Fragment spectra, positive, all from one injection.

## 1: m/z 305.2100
strong (>30%): 125.0959 [C8H13O+] 208.1454 [C13H20O2+•] 245.1527 [C16H21O2+] 287.1627
medium (5-30%): 107.0854 [C8H11+] 109.0647 [C7H9O+] 119.0852 [C9H11+] 151.0753 [C9H11O2+] 157.1009 [C12H13+] 159.1169 [C12H15+] 161.0956 [C11H13O+] 189.0904 [C12H13O2+] 201.1272 [C14H17O+] 203.1427 [C14H19O+] 231.1012 247.1319 [C15H19O3+] 259.1694 [C17H23O2+] 269.1521
What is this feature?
Best ion formula, uncertain: C19H29O3+. May be an in-source fragment. It comes off at 8.2 min.

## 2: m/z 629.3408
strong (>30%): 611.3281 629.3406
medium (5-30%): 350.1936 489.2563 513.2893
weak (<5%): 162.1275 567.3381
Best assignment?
Candidate ion formulas, none certain: C32H50N2NaO9+, score 0.10. It comes off at 8.2 min.

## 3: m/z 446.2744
strong (>30%): 209.1168 [C12H17O3+] 237.1117 [C13H17O4+] 293.1739 411.2371 [C22H35O7+]
medium (5-30%): 181.0491 [C9H9O4+] 355.1747
weak (<5%): 191.1063 [C12H15O2+] 219.1015 [C13H15O3+] 429.2484 [C22H37O8+]
What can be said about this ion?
Ion C22H40NO8+, likely [M+NH4]+ of C22H36O8; structure open. It comes off at 8.2 min.

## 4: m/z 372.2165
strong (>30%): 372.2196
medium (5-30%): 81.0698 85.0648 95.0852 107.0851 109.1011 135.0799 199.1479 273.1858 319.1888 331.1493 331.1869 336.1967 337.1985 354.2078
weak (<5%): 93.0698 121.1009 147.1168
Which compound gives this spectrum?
Fragments with one fitting formula: 147.1168 C11H15+, 135.0799 C9H11O+, 121.1009 C9H13+, 109.1011 C8H13+, 107.0851 C8H11+, 95.0852 C7H11+, 93.0698 C7H9+, 85.0648 C5H9O+, 81.0698 C6H9+. It comes off at 8.2 min.

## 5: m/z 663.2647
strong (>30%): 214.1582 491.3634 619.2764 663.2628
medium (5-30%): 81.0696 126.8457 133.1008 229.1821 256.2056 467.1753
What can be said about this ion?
Fragments with one fitting formula: 133.1008 C10H13+, 81.0696 C6H9+. It comes off at 8.2 min.

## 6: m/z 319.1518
strong (>30%): 319.1511 [C16H24NaO5+ precursor]
medium (5-30%): 81.0699 [C6H9+] 93.0697 [C7H9+] 95.0852 [C7H11+] 105.0696 [C8H9+] 107.0856 [C8H11+] 109.1010 [C8H13+] 119.0855 [C9H11+] 121.0649 [C8H9O+] 121.1012 [C9H13+] 135.0802 [C9H11O+] 145.1007 [C11H13+] 157.1012 [C12H13+] 159.1163 [C12H15+] 163.1114 [C11H15O+] 273.1840 283.1682 301.1789
Which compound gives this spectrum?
Best ion formula, uncertain: C16H24NaO5+. Another ion of the same compound would help confirm this. It comes off at 8.3 min.

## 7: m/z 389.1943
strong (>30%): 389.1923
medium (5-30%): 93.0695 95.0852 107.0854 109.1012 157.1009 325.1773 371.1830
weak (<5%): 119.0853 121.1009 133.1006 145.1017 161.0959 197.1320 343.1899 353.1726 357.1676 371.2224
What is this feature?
Precursor loses H2O to 371.1830, CH4O to 357.1676, 2 H2O to 353.1726, CH2O2 + H2O to 325.1773. Fragments with one fitting formula: 157.1009 C12H13+, 133.1006 C10H13+, 121.1009 C9H13+, 119.0853 C9H11+, 109.1012 C8H13+, 107.0854 C8H11+, 95.0852 C7H11+, 93.0695 C7H9+. It comes off at 8.3 min.

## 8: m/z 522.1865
strong (>30%): 454.1387 [C26H20N3O5+] 472.1493 [C26H22N3O6+] 522.1864 [C27H28N3O8+ precursor]
medium (5-30%): 263.0810 [C16H11N2O2+] 384.1342 [C23H18N3O3+] 398.1500 [C24H20N3O3+] 400.1676 412.1288 [C24H18N3O4+] 426.1439 [C25H20N3O4+] 428.1597 [C25H22N3O4+] 430.1384 [C24H20N3O5+] 444.1543 [C25H22N3O5+] 462.1649 [C25H24N3O6+] 490.1612 [C26H24N3O7+]
weak (<5%): 281.0914 [C16H13N2O3+] 372.1314 380.1369 504.1768 [C27H26N3O7+]
Which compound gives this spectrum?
Ion C27H28N3O8+, likely [M+H]+ of C27H27N3O8; structure open. It comes off at 8.3 min.
